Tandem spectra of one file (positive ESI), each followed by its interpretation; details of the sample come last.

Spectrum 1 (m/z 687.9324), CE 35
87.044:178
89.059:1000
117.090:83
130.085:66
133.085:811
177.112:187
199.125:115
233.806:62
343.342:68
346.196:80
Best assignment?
No confident match or formula. The spectrum may be mixed. Eluted at 383 s.

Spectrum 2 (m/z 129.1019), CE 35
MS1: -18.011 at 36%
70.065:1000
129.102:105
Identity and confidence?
Likely formula C6H12N2O ([M+H]+, ion C6H13N2O+). This scan alone may not settle the call. Confidence 0.74. Eluted at 384 s.
Possible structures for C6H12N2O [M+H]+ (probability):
- N-methylpyrrolidine-2-carboxamide, CNC(=O)C1CCCN1 (0.14)
- N-pyrrolidin-3-ylacetamide, CC(=O)NC1CCNC1 (0.05)
- other (0.81)
Peak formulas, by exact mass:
- 70.065 = C4H8N+ (C2H5NO lost)
- 129.102 = C6H13N2O+ precursor

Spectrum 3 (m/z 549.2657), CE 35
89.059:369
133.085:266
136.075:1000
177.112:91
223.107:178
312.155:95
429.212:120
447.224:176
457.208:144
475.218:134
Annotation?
Likely formula C25H36N6O8 ([M+H]+, ion C25H37N6O8+). Confidence 0.89. The spectrum may be mixed. Eluted at 383 s.
Peak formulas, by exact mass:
- 89.059 = C4H9O2+
- 133.085 = C6H13O3+
- 136.075 = C8H10NO+
- 177.112 = C8H17O4+
- 223.107 = C11H15N2O3+
- 312.155 = C14H22N3O5+
- 429.212 = C22H29N4O5+ (C3H8N2O3 lost)
- 457.208 = C23H29N4O6+ (C2H8N2O2 lost)
- 475.218 = C23H31N4O7+ (C2H6N2O lost)

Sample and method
Organism: Homo sapiens
Acquired on: Obitrap ID-X Tribrid
Study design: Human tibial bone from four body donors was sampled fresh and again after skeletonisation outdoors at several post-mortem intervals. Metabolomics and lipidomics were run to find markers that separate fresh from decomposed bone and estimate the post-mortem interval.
Time: 790 days post-mortem
Clinical group: deceased body donor
Material: tibial bone
Decomposition stage: Skeletonised
Method: HILIC, positive ESI, metabolomics
Data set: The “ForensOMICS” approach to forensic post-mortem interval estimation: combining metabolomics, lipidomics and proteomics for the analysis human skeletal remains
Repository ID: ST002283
